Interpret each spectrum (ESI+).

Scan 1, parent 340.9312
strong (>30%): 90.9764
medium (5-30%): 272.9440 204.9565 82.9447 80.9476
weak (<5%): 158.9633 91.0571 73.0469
Reads as inorganic or metal-containing ion. Observed at 0.6 min.

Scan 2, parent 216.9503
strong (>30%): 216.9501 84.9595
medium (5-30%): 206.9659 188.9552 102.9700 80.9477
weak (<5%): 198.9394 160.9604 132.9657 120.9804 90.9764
Reads as inorganic or metal-containing ion. Observed at 0.6 min.

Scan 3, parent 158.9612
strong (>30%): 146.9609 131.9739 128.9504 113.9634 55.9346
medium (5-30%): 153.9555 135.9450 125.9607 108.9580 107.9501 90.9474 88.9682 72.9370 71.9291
Reads as inorganic or metal-containing ion. Observed at 0.7 min.

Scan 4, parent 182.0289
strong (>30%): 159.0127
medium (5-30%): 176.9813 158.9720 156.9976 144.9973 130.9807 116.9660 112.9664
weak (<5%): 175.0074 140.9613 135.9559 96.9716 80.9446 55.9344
Reads as inorganic or metal-containing ion. Observed at 0.8 min.

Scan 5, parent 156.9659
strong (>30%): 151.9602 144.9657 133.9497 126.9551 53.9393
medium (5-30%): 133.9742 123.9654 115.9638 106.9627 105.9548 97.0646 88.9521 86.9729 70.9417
Reads as inorganic or metal-containing ion. Observed at 0.5 min.

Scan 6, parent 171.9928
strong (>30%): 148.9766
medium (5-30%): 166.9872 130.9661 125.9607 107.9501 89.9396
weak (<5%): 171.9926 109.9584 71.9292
Reads as inorganic or metal-containing ion. Observed at 0.8 min.

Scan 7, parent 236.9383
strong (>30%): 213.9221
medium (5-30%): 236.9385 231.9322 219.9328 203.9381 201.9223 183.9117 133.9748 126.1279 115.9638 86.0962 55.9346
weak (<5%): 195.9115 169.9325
Reads as inorganic or metal-containing ion. Observed at 0.5 min.

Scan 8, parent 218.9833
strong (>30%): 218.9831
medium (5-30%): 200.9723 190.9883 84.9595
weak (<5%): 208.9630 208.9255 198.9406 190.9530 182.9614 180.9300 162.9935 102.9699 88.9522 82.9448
Reads as inorganic or metal-containing ion. Observed at 0.6 min.

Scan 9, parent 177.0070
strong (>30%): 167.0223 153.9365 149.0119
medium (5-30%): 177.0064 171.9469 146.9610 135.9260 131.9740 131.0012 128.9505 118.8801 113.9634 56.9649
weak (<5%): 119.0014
Reads as inorganic or metal-containing ion. Observed at 0.7 min.

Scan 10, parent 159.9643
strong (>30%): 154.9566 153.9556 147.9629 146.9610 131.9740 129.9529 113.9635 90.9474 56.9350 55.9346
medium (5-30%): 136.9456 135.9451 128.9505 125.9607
Reads as inorganic or metal-containing ion. Observed at 0.5 min.

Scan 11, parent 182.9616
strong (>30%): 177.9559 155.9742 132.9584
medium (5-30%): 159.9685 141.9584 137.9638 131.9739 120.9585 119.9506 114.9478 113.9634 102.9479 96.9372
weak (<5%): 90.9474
Reads as inorganic or metal-containing ion. Observed at 0.8 min.

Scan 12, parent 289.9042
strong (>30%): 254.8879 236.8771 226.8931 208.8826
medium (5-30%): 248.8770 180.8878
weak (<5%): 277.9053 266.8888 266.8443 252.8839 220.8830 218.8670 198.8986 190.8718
Reads as inorganic or metal-containing ion. Observed at 0.8 min.

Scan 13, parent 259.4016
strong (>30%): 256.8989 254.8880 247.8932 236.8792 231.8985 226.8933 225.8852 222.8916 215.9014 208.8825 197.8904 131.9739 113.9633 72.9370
Reads as inorganic or metal-containing ion. This scan alone may not settle the call. Observed at 0.7 min.

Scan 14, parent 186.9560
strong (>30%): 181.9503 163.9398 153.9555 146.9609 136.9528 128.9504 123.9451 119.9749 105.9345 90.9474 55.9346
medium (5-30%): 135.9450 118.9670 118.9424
Reads as inorganic or metal-containing ion. Observed at 0.8 min.

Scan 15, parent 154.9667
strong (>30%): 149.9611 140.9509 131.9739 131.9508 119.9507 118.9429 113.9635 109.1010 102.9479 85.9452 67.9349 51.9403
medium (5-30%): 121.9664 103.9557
Reads as inorganic or metal-containing ion. Observed at 0.5 min.

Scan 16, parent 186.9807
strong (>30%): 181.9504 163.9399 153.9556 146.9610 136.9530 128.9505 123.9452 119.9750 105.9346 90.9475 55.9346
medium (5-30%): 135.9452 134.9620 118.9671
Reads as inorganic or metal-containing ion. Observed at 0.8 min.

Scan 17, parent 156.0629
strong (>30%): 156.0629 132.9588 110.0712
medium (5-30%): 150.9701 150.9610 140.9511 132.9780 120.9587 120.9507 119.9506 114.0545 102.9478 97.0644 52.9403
Not annotated. Observed at 0.8 min.

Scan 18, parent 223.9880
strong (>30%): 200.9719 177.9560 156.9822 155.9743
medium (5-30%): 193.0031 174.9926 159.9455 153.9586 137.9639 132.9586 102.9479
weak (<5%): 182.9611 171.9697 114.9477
Reads as inorganic or metal-containing ion. Observed at 0.7 min.

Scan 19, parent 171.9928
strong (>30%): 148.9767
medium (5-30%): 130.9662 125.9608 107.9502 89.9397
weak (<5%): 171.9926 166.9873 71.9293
Reads as inorganic or metal-containing ion. Observed at 0.4 min.

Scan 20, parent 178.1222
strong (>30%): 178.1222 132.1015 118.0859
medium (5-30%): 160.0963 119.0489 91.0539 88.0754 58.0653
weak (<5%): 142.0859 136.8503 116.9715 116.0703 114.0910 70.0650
Ion C11H16NO+, likely [M]+ of C11H16NO; structure open. Much of the strong signal is not assigned to this ion. Observed at 0.7 min.

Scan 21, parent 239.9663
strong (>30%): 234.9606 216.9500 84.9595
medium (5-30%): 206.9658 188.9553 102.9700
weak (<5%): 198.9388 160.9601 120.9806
Reads as inorganic or metal-containing ion. Observed at 0.6 min.

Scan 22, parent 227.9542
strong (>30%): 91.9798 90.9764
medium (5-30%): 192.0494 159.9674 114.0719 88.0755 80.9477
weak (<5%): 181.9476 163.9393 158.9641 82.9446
Reads as inorganic or metal-containing ion. Observed at 0.6 min.

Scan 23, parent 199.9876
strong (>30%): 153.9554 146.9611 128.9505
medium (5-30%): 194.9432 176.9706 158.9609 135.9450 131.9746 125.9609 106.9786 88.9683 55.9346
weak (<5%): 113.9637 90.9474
Reads as inorganic or metal-containing ion. Observed at 0.5 min.

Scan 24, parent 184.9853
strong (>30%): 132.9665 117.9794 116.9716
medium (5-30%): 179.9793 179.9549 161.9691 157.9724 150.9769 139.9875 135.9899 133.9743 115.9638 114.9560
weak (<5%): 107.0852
Reads as inorganic or metal-containing ion. Observed at 0.8 min.

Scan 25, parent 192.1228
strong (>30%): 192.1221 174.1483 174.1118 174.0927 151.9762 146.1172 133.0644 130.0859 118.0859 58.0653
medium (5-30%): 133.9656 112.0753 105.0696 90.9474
Ion C8H18NO4+, likely [M+H]+ of C8H17NO4; structure open. Observed at 0.7 min.

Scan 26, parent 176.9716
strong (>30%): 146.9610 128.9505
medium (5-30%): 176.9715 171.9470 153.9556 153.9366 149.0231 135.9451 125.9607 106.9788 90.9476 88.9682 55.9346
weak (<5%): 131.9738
Reads as inorganic or metal-containing ion. Observed at 0.8 min.

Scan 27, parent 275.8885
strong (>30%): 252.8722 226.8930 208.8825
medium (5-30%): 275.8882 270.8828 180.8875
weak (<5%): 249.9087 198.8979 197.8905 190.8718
Reads as inorganic or metal-containing ion. Observed at 0.8 min.

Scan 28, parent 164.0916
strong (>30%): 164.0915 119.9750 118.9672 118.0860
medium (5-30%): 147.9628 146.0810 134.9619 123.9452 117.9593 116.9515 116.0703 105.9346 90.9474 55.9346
Composition C6H14NO4+; not identified further. This scan alone may not settle the call. Much of the strong signal is not assigned to this ion. Observed at 0.8 min.

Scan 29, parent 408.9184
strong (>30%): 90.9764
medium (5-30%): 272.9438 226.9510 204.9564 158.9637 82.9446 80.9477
Reads as inorganic or metal-containing ion. Observed at 0.6 min.

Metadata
Method: laboratory 16
Run type: blank
Study: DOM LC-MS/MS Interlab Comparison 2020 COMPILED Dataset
